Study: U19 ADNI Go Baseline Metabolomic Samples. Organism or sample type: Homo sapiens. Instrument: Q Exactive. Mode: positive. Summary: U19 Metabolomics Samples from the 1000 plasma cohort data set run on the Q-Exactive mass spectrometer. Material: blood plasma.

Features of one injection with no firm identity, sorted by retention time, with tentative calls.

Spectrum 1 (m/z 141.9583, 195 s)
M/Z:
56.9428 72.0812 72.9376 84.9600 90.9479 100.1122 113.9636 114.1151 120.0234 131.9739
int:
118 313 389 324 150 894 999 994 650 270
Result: Likely iron adduct ion: FeC3H4NO2+.

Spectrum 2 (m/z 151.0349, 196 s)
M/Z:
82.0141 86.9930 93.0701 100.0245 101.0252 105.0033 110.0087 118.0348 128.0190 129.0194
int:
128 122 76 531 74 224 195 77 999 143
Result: Likely magnesium adduct ion: MgC5H7N2O2+.

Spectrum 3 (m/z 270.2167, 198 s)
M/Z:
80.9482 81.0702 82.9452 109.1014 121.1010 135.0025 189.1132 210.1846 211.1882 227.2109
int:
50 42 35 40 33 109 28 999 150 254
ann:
- [C6H9+] - [C8H13+] - - - [C13H24NO+ (CH4N2O lost)] - [C13H27N2O+ (HNCO lost)]
Result: Likely formula C14H27N3O2 ([M+H]+, ion C14H28N3O2+).

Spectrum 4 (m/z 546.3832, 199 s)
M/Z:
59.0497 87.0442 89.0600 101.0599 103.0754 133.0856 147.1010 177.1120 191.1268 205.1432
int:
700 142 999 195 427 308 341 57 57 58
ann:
[C3H7O+] [C4H7O2+] [C4H9O2+] [C5H9O2+] [C5H11O2+] [C6H13O3+] [C7H15O3+] [C8H17O4+] [C9H19O4+] [C10H21O4+]
Result: Tentative composition C25H56NO11+. Class: Organooxygen compounds.
Possible structures for C25H52O11 [M+NH4]+ (probability): CCCCOCCOCCOCCOCCOCCOCCOCCOCCOCCOCCOC, p=24%; something else, p=76%

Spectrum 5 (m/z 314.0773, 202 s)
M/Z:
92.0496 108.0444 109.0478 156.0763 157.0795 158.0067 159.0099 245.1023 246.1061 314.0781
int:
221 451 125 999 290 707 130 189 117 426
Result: Fragments with one fitting formula: 156.0763 C6H10N3O2+, 108.0444 C6H6NO+, 92.0496 C6H6N+.

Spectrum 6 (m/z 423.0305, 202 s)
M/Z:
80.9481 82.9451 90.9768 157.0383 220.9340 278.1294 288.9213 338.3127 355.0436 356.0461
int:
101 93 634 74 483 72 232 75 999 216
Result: Reads as inorganic or metal-containing ion.

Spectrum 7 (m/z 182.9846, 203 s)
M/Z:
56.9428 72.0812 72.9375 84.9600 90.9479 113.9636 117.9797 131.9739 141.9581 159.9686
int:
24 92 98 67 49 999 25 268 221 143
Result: Reads as inorganic or metal-containing ion.

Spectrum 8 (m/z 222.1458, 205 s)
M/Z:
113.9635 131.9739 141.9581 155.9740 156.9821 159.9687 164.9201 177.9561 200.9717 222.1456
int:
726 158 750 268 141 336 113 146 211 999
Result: Ion formula C11H21NNaO2+; adduct and structure open. This ion alone may not settle the call. Much of the strong signal is not assigned to this ion.

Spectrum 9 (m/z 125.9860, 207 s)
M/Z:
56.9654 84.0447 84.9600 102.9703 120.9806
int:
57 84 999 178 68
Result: Likely calcium adduct ion: CaC3H4NO2+.

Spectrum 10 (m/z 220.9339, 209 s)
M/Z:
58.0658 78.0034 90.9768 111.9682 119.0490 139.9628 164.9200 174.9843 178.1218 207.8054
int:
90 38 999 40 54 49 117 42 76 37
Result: Reads as inorganic or metal-containing ion. This scan alone may not settle the call.

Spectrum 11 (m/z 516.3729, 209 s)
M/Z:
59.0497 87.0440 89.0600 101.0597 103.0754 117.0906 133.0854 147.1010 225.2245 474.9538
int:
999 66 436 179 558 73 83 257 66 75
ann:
[C3H7O+] [C4H7O2+] [C4H9O2+] [C5H9O2+] [C5H11O2+] [C6H13O2+] [C6H13O3+] [C7H15O3+] - -
Result: Tentative composition C24H54NO10+. This spectrum alone may not be enough to confirm it.

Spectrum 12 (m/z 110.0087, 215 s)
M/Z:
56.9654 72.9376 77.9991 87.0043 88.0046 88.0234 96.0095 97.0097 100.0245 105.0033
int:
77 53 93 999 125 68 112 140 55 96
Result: Likely magnesium adduct ion: MgC3H4NO2+.

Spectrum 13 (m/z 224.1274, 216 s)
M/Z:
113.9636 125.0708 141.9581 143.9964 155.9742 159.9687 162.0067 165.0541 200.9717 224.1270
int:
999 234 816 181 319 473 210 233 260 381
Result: Tentative composition C12H18NO3+. This spectrum alone may not be enough to confirm it. Much of the strong signal is not assigned to this ion.

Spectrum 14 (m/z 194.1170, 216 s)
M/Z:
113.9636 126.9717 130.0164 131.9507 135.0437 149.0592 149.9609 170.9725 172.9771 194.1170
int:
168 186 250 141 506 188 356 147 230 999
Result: Ion formula C11H16NO2+; adduct and structure open. This scan alone may not settle the call. Much of the strong signal is not assigned to this ion.

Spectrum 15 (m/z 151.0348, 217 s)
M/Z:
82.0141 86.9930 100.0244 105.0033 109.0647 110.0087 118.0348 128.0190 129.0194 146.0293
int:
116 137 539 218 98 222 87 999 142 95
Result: Likely magnesium adduct ion: MgC5H7N2O2+.

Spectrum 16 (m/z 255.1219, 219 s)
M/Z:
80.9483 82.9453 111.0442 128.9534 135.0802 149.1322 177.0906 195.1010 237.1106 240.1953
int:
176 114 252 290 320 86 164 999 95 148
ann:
- - [C6H7O2+] - [C9H11O+] [C11H17+] [C11H13O2+ (C2H6O3 lost)] [C11H15O3+ (C2H4O2 lost)] - -
Result: Likely formula C13H18O5 ([M+H]+, ion C13H19O5+). This scan alone may not settle the call.

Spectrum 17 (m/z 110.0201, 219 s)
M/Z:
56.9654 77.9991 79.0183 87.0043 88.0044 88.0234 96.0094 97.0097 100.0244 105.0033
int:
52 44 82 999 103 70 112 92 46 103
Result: Likely magnesium adduct ion: MgC2H4N3O+.

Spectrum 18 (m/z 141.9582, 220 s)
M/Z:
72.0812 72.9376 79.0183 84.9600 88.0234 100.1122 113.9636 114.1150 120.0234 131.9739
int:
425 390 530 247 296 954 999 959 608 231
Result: Likely iron adduct ion: FeC3H4NO2+. This scan alone may not settle the call.

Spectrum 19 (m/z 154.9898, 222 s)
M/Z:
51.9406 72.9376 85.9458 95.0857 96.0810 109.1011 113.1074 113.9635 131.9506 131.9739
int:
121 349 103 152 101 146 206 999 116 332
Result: Likely iron adduct ion: FeC4H7N2O+.

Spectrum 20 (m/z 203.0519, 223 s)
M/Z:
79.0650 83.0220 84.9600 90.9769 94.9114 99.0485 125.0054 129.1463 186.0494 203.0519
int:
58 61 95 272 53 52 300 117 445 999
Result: [M+H]+ of C12H10OS, probably Diphenylsulfoxide, [O-][S+](c1ccccc1)c1ccccc1.

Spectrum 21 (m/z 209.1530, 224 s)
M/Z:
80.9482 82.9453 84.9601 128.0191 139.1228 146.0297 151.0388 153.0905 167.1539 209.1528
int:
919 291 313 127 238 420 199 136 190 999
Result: Ion formula C13H21O2+; adduct and structure open. This scan alone may not settle the call. Much of the strong signal is not assigned to this ion.

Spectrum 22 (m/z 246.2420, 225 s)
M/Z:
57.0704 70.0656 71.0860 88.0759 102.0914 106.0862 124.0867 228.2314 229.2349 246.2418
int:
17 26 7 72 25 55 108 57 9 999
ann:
[C4H9+] - [C5H11+] - - - - [C14H30NO+ (H2O lost)] - [C14H32NO2+ precursor]
Result: Ion formula C14H32NO2+; adduct and structure open. Class: Fatty Acyls.

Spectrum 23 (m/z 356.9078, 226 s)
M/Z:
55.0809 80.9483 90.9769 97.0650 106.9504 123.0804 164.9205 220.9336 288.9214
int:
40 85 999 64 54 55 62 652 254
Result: Fragments with one fitting formula: 123.0804 C8H11O+, 97.0650 C6H9O+.

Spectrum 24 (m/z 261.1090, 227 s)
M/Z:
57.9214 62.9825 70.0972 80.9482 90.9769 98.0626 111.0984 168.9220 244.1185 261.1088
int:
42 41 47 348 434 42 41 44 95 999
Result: Ion formula C13H18NaO4+; adduct and structure open. This ion alone may not settle the call.

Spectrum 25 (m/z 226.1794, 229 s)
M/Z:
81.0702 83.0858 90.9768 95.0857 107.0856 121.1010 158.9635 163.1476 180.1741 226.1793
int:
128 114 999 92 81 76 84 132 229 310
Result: Tentative composition C13H24NO2+. Much of the strong signal is not assigned to this ion.

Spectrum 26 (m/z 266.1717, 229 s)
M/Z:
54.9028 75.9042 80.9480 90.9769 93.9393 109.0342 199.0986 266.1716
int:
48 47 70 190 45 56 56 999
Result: Ion formula C13H25NNaO3+; adduct and structure open. This ion alone may not settle the call.

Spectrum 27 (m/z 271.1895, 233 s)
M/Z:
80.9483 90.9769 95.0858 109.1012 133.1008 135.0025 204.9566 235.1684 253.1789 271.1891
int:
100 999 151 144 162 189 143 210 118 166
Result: Ion formula C15H27O4+; adduct and structure open. This scan alone may not settle the call. Much of the strong signal is not assigned to this ion.

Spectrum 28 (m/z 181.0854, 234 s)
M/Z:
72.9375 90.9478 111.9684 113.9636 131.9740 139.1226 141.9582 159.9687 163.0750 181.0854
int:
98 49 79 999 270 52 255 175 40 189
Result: Tentative composition C10H13O3+. Much of the strong signal is not assigned to this ion.

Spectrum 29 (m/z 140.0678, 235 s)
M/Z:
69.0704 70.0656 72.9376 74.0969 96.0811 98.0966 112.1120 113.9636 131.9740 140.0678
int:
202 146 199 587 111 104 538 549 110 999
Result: Tentative composition C5H11NNaO2+. This spectrum alone may not be enough to confirm it.

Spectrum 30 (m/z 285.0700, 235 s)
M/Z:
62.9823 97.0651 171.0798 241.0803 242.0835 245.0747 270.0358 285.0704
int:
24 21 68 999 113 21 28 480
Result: Reads as inorganic or metal-containing ion. This scan alone may not settle the call.

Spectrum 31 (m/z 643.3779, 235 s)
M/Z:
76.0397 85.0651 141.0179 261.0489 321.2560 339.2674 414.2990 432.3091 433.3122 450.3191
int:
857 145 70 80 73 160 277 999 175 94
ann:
[C2H6NO2+] [C5H9O+] [C6H5O4+] - - [C24H35O+] [C26H40NO3+] [C26H42NO4+] - -
Result: [M+NH4]+ of C32H51NO11; a weak lead is Glycochenodeoxycholic acid 3-glucuronide, CC(CCC(=O)NCC(=O)O)C1CCC2C3C(O)CC4CC(OC5OC(C(=O)O)C(O)C(O)C5O)CCC4(C)C3CCC12C or something close to it. Class: Steroids and steroid derivatives.
Possible structures for C32H51NO11 [M+NH4]+ (probability): Glycochenodeoxycholic acid 3-glucuronide, CC(CCC(=O)NCC(=O)O)C1CCC2C3C(O)CC4CC(OC5OC(C(=O)O)C(O)C(O)C5O)CCC4(C)C3CCC12C, p=33%; something else, p=67%

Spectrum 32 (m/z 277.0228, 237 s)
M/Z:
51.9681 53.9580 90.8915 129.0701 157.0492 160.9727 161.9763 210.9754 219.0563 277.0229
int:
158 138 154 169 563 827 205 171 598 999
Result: Reads as inorganic or metal-containing ion.

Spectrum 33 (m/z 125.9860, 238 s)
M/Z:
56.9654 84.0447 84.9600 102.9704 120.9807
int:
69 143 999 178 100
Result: Likely calcium adduct ion: CaC3H4NO2+.

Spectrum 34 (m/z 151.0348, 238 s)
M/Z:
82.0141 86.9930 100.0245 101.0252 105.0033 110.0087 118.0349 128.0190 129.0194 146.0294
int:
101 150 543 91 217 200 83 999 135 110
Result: Likely magnesium adduct ion: MgC5H7N2O2+.
